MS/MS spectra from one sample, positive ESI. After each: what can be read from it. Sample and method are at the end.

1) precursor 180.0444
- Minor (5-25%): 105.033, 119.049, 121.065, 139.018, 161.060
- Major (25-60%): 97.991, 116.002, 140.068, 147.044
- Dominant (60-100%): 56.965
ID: Reads as calcium adduct ion (CaC6H10N3O+). This scan alone may not settle the call. tR 4.6 min.

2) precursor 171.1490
- Minor (5-25%): 83.085 [C6H11+ (loss of C3H8N2O)], 84.044 [C4H6NO+ (loss of C5H13N)], 97.008, 130.008, 130.050, 148.018, 148.977
- Major (25-60%): 72.044 [C3H6NO+ (loss of C6H13N)], 89.071 [C3H9N2O+ (loss of C6H10)]
- Dominant (60-100%): 171.149 [precursor]
ID: Likely formula C9H18N2O ([M+H]+, ion C9H19N2O+). tR 4.6 min.
Ranked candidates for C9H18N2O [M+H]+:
3-Cyclohexyl-1,1-dimethylurea, CN(C)C(=O)NC1CCCCC1: 0.14
none of these: 0.86

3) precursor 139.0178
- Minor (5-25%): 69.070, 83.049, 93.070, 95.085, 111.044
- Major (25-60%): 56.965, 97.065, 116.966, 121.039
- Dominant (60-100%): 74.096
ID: Unassigned. tR 4.7 min.

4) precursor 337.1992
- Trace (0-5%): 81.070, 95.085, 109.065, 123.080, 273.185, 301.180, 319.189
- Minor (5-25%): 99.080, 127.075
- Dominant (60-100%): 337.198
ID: Mass differences fit H2O to 319.189. Small ions: 127.075 C7H11O2+, 123.080 C8H11O+, 109.065 C7H9O+, 99.080 C6H11O+, 95.085 C7H11+, 81.070 C6H9+. Ranked ion formulas (unconfirmed): C17H30NaO5+, score 0.18. tR 4.7 min.

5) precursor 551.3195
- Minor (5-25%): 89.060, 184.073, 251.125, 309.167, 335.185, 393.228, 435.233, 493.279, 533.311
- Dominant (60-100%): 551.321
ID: Small ions: 89.060 C4H9O2+. Often a marker: 89.060 (polyethylene glycol unit); isomers are possible. tR 4.7 min.

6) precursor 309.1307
- Trace (0-5%): 71.049 [C4H7O+], 71.086 [C5H11+], 73.028 [C3H5O2+], 99.080 [C6H11O+], 197.048, 273.186
- Minor (5-25%): 99.044 [C5H7O2+], 107.016, 291.195
- Dominant (60-100%): 309.131 [precursor]
ID: Tentatively C=C(C)C(=O)OCCOCCOCCOC(=O)C(=C)C (C14H22O6, [M+Na]+). Another ion of the same compound would help confirm this. tR 4.7 min.

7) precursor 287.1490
- Minor (5-25%): 69.033 [C4H5O+], 79.054 [C6H7+]
- Major (25-60%): 107.085 [C8H11+]
- Dominant (60-100%): 113.060 [C6H9O2+]
ID: Tentatively C=C(C)C(=O)OCCOCCOCCOC(=O)C(=C)C (C14H22O6, [M+H]+). tR 4.7 min.
Ranked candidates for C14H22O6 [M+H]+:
C=C(C)C(=O)OCCOCCOCCOC(=O)C(=C)C: 0.66
none of these: 0.34

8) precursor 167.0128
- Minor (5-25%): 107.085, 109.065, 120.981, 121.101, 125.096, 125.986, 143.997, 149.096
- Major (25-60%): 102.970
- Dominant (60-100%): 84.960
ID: Reads as calcium adduct ion (CaC5H7N2O2+). tR 4.7 min.

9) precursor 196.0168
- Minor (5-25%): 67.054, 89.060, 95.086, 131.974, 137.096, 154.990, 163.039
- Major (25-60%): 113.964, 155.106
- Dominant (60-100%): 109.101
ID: Reads as iron adduct ion (FeC6H10N3O+). This scan alone may not settle the call. tR 4.8 min.

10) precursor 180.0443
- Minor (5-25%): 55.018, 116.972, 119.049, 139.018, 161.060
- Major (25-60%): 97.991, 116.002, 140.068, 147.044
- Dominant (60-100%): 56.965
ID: Small ions: 55.018 C3H3O+. tR 4.8 min.

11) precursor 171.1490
- Minor (5-25%): 83.085 [C6H11+ (loss of C3H8N2O)], 84.044 [C4H6NO+ (loss of C5H13N)], 97.008, 130.008, 130.050, 148.018, 148.977
- Major (25-60%): 72.044 [C3H6NO+ (loss of C6H13N)], 89.071 [C3H9N2O+ (loss of C6H10)]
- Dominant (60-100%): 171.149 [precursor]
ID: Likely formula C9H18N2O ([M+H]+, ion C9H19N2O+). tR 4.8 min.
Ranked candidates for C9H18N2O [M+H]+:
3-Cyclohexyl-1,1-dimethylurea, CN(C)C(=O)NC1CCCCC1: 0.14
none of these: 0.86

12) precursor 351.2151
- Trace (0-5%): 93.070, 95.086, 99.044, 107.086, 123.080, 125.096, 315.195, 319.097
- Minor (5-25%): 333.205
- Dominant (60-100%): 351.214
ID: Mass differences fit H2O to 333.205, 2 H2O to 315.195. Small ions: 125.096 C8H13O+, 123.080 C8H11O+, 107.086 C8H11+, 99.044 C5H7O2+, 95.086 C7H11+, 93.070 C7H9+. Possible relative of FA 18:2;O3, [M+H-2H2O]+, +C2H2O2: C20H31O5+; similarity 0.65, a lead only. tR 4.8 min.

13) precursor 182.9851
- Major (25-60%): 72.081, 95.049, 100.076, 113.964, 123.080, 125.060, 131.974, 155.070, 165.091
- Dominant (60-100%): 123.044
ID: Reads as iron adduct ion (FeC5H7N2O2+). This scan alone may not settle the call. tR 4.9 min.

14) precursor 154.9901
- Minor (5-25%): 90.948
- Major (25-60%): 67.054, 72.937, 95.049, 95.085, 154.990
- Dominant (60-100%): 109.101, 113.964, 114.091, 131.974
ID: Reads as iron adduct ion (FeC4H7N2O+). This scan alone may not settle the call. tR 5.0 min.

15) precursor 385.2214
- Minor (5-25%): 95.086 [C7H11+], 99.044 [C5H7O2+], 125.096 [C8H13O+], 133.086 [C6H13O3+], 235.133 [C14H19O3+], 251.164 [C15H23O3+]
- Major (25-60%): 89.060 [C4H9O2+], 179.070 [C10H11O3+], 385.218 [precursor]
- Dominant (60-100%): 279.159 [C16H23O4+]
ID: Ion formula probably C20H33O7+. tR 5.0 min.
Ranked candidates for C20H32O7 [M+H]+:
CC(C)(C)C1=C(O)C(=O)C(C(C)(C)C)=C(OCCOCCOCCO)C1=O: 0.20
none of these: 0.80

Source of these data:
Source given for the study: built environment
Acquired on: Q Exactive
Sample: material: vinyl surface swab; surface location: floor_addIfOfficeOrLab; method: C18 positive ESI Q Exactive Plus; extract: 50% ethanol; setting: office building
Study: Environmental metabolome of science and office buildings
Keywords: built environment
